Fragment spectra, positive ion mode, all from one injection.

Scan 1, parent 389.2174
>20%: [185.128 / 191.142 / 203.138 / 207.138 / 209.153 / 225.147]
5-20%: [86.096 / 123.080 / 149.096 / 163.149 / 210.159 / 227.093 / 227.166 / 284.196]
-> Precursor loses C6H12O6 to 209.153. Low-mass fragments fit 163.149 C12H19+, 149.096 C10H13O+, 123.080 C8H11O+, 86.096 C5H12N+. It comes off at 2.0 min.

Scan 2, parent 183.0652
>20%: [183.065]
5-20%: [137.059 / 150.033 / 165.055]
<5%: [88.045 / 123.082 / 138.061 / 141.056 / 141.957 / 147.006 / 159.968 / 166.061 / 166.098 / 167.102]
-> Composition C9H11O4+; not identified further. It comes off at 2.0 min.

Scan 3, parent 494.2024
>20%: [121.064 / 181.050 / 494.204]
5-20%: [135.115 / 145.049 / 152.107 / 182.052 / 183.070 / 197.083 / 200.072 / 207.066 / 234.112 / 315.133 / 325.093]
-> Tentative composition C24H32NO10+. (p = 0.58). It comes off at 1.8 min.
Peak formulas, by exact mass: m/z 121.064 C8H9O+ | m/z 145.049 C6H9O4+ | m/z 152.107 C9H14NO+ | m/z 181.050 C9H9O4+ | m/z 197.083 C13H11NO+• | m/z 207.066 C11H11O4+ | m/z 234.112 C13H16NO3+ | m/z 325.093 C15H17O8+ | m/z 494.204 C24H32NO10+ (precursor)

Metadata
Species: Citrus sinensis
Acquired on: maXis 4G
Preparation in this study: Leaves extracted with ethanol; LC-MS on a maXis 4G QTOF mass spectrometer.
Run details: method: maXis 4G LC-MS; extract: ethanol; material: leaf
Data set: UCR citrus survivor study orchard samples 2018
